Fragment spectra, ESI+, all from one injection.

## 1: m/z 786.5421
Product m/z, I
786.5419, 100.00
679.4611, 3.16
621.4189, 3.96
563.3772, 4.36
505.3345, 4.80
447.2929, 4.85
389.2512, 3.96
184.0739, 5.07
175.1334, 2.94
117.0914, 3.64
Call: Best ion formula, uncertain: C44H78NNaO7P+. Another ion of the same compound would help confirm this. It comes off at 9.7 min.
Assigned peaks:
- 117.0914 C6H13O2+
- 175.1334 C9H19O3+
- 786.5419 C44H78NNaO7P+ (precursor)

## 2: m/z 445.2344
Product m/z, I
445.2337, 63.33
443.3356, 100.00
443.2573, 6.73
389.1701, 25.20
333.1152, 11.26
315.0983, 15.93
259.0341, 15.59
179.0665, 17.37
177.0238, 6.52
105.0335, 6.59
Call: Ion formula C20H39NaO7P+; adduct and structure open. Another ion of the same compound would help confirm this. It comes off at 11.3 min.

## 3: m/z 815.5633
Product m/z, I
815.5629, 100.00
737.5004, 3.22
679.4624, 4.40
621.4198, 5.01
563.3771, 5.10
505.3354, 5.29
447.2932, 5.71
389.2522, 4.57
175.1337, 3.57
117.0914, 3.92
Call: Best ion formula, uncertain: C46H81NaO8P+. Another ion of the same compound would help confirm this. It comes off at 9.8 min.
Assigned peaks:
- 117.0914 C6H13O2+
- 175.1337 C9H19O3+
- 815.5629 C46H81NaO8P+ (precursor)

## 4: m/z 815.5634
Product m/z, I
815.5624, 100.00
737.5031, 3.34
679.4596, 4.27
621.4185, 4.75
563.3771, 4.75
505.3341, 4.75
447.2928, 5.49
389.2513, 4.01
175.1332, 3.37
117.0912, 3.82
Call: Best ion formula, uncertain: C46H81NaO8P+. Another ion of the same compound would help confirm this. It comes off at 9.9 min.
Assigned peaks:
- 117.0912 C6H13O2+
- 175.1332 C9H19O3+
- 815.5624 C46H81NaO8P+ (precursor)

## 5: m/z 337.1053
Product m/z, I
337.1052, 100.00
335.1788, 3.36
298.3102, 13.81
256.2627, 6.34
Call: Best ion formula, uncertain: C18H18NaO5+. A better scan would help confirm this. It comes off at 9.1 min.

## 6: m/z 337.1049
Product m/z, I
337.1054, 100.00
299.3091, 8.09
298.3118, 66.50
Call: Best ion formula, uncertain: C18H18NaO5+. A better scan would help confirm this. It comes off at 9.1 min.

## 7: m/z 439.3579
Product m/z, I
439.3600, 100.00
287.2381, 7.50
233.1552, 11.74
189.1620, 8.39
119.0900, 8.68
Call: Best ion formula, uncertain: C30H47O2+. It comes off at 9.2 min.
Assigned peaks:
- 233.1552 C15H21O2+
- 287.2381 C20H31O+
- 439.3600 C30H47O2+ (precursor)
Structure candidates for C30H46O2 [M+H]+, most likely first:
- CCC(C)(C)c1cc(C)c(COCCOCc2cc(C)c(C(C)(C)CC)cc2C)cc1C 0.23
- CC1CCC2(C)CCC3(C)C(=CC(=O)C4C5(C)CCC(=O)C(C)(C)C5CCC43C)C2C1C 0.06
- none of these 0.71

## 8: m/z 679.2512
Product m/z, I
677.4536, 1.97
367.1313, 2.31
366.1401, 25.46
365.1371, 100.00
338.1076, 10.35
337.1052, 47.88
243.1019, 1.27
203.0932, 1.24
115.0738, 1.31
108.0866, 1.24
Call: Tentative formulas, best first: C40H39O10+ 0.14. It comes off at 11.1 min.

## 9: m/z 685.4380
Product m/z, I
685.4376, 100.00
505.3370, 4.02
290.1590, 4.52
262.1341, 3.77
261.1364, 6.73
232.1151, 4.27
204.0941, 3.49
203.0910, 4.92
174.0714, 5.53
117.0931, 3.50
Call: Ion formula C42H63NaO4P+; adduct and structure open. Another ion of the same compound would help confirm this. It comes off at 11.4 min.

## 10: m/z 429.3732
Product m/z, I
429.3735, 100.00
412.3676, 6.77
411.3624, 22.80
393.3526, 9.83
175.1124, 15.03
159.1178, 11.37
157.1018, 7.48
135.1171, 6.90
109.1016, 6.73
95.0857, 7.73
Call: [M+H]+ of C29H48O2; a weak lead is CCC(CCC(C)C1CCC2C3C(=O)C=C4CC(O)CCC4(C)C3CCC12C)C(C)C or something close to it. It comes off at 9.4 min.
Assigned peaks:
- 95.0857 C7H11+
- 109.1016 C8H13+
- 135.1171 C10H15+
- 157.1018 C12H13+
- 159.1178 C12H15+
- 175.1124 C12H15O+
- 393.3526 C29H45+ loss of 2 H2O
- 411.3624 C29H47O+ loss of H2O
- 429.3735 C29H49O2+ (precursor)
Structure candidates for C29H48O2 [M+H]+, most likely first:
- CCC(CCC(C)C1CCC2C3C(=O)C=C4CC(O)CCC4(C)C3CCC12C)C(C)C 0.24
- 6alpha-hydroxystigmast-4-en-3-one, CCC(CCC(C)C1CCC2C3CC(O)C4=CC(=O)CCC4(C)C3CCC12C)C(C)C 0.10
- CCC(CCC(C)C1CCC2C3C(C=O)=C4CC(O)CCC4(C)C3CCC12C)C(C)C 0.05
- none of these 0.61

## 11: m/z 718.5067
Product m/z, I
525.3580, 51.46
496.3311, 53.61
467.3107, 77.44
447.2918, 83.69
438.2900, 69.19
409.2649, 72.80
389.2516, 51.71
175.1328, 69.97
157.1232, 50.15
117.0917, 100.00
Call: Tentative formulas, best first: C38H73NO9P+ 0.08. It comes off at 9.5 min.

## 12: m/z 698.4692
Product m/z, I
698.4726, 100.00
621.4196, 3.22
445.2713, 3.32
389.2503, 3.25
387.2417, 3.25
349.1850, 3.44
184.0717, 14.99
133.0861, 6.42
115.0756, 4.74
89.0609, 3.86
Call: Best ion formula, uncertain: C38H69NO8P+. A better scan would help confirm this. It comes off at 9.2 min.
Assigned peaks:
- 115.0756 C6H11O2+
- 445.2713 C23H42O6P+
- 698.4726 C38H69NO8P+ (precursor)

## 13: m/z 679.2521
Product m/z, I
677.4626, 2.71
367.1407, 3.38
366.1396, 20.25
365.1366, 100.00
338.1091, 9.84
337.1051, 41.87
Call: Tentative formulas, best first: C40H39O10+ 0.14. It comes off at 9.4 min.

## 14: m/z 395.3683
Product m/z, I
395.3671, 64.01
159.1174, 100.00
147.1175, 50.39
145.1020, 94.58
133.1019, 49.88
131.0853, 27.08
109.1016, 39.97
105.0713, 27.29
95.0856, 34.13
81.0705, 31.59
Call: Likely formula C29H50O2 ([M+H-2H2O]+, ion C29H47+). Likely class: Steroids and steroid derivatives. It comes off at 9.3 min.
Assigned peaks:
- 81.0705 C6H9+
- 95.0856 C7H11+
- 105.0713 C8H9+
- 109.1016 C8H13+
- 131.0853 C10H11+
- 133.1019 C10H13+
- 145.1020 C11H13+
- 147.1175 C11H15+
- 159.1174 C12H15+
- 395.3671 C29H47+ (precursor)

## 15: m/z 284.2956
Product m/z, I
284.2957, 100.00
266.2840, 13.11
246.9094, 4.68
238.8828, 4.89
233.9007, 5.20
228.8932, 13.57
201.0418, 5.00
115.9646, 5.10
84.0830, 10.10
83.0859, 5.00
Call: Likely formula C18H37NO ([M+H]+, ion C18H38NO+). It comes off at 9.3 min.

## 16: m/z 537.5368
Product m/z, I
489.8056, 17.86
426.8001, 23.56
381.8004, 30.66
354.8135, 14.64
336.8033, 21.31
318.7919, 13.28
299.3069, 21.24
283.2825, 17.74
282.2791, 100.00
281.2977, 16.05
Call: [M+H]+ of C34H68N2O2; a weak lead is N-[2-(hexadecanoylamino)ethyl]hexadecanamide, CCCCCCCCCCCCCCCC(=O)NCCNC(=O)CCCCCCCCCCCCCCC or something close to it. Much of the strong signal is not assigned to this ion. It comes off at 11.4 min.

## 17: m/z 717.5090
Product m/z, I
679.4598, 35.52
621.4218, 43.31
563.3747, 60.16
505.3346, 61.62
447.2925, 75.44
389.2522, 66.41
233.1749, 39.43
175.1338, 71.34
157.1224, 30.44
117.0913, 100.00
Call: Tentative formulas, best first: C39H74O9P+ 0.36; C46H69O6+ 0.10. It comes off at 9.2 min.

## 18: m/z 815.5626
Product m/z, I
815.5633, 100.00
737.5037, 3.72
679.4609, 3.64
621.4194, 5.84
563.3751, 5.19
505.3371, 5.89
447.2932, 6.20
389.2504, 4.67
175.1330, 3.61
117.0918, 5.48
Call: Best ion formula, uncertain: C46H81NaO8P+. Another ion of the same compound would help confirm this. It comes off at 9.8 min.
Assigned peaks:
- 117.0918 C6H13O2+
- 175.1330 C9H19O3+
- 815.5633 C46H81NaO8P+ (precursor)

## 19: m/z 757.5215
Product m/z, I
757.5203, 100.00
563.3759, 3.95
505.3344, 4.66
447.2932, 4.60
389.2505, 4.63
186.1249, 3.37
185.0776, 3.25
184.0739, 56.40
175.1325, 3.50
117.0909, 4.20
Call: Best ion formula, uncertain: C42H75N2NaO6P+. Another ion of the same compound would help confirm this. It comes off at 9.4 min.
Assigned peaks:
- 117.0909 C6H13O2+
- 175.1325 C9H19O3+
- 186.1249 C11H17NNa+

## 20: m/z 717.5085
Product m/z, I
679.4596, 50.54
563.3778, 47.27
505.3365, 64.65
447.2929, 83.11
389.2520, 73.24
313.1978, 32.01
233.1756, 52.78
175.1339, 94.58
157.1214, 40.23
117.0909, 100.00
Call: Tentative formulas, best first: C39H74O9P+ 0.44; C46H69O6+ 0.16. It comes off at 9.2 min.

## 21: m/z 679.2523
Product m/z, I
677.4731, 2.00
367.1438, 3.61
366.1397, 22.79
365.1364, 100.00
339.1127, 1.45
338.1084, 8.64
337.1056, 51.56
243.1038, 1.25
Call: Tentative formulas, best first: C40H39O10+ 0.16. It comes off at 10.1 min.

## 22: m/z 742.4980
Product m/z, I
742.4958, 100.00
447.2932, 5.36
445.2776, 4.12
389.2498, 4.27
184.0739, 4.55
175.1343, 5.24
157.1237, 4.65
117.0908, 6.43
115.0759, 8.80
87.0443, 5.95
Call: Tentative formulas, best first: C40H73NO9P+ 0.12. Low-mass fragments fit 87.0443 C4H7O2+. It comes off at 9.5 min.

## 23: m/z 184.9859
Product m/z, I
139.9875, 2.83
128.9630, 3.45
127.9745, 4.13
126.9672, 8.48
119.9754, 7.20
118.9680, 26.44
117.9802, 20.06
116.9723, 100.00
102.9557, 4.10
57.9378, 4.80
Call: Likely inorganic or metal-containing ion. It comes off at 11.6 min.

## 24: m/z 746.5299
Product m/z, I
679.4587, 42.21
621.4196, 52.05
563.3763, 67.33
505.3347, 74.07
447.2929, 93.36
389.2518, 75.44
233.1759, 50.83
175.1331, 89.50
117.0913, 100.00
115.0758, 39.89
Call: Tentative formulas, best first: C40H77NO9P+ 0.13. It comes off at 9.4 min.

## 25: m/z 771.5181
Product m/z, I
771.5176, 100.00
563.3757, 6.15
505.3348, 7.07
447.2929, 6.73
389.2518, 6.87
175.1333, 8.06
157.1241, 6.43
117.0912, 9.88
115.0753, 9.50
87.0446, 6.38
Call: Low-mass fragments fit 87.0446 C4H7O2+. It comes off at 9.7 min.

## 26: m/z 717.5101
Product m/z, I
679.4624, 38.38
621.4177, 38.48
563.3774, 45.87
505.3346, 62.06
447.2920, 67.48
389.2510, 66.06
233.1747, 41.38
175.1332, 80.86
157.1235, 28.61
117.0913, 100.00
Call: Tentative formulas, best first: C46H69O6+ 0.22. It comes off at 9.2 min.

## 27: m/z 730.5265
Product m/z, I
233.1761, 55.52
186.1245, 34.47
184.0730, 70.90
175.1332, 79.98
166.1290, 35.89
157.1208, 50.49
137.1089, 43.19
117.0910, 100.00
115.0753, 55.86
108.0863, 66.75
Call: Low-mass fragments fit 137.1089 C8H13N2+. It comes off at 10.2 min.

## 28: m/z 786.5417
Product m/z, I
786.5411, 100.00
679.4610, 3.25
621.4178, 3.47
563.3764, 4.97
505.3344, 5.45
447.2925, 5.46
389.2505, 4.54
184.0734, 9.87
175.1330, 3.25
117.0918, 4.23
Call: Best ion formula, uncertain: C44H78NNaO7P+. Another ion of the same compound would help confirm this. It comes off at 9.6 min.
Assigned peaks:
- 117.0918 C6H13O2+
- 175.1330 C9H19O3+
- 786.5411 C44H78NNaO7P+ (precursor)

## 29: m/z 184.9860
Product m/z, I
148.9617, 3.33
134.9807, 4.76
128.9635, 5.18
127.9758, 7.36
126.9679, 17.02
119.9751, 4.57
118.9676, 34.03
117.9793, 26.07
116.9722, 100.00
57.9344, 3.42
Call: Likely inorganic or metal-containing ion. It comes off at 11.0 min.

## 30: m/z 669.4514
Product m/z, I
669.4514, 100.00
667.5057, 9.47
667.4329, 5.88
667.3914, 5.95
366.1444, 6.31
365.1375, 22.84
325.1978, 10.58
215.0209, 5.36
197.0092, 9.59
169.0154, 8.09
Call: Best ion formula, uncertain: C35H67NaO8P+. Another ion of the same compound would help confirm this. It comes off at 9.0 min.

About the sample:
Species: Homo sapiens
Acquired on: maXis
Preparation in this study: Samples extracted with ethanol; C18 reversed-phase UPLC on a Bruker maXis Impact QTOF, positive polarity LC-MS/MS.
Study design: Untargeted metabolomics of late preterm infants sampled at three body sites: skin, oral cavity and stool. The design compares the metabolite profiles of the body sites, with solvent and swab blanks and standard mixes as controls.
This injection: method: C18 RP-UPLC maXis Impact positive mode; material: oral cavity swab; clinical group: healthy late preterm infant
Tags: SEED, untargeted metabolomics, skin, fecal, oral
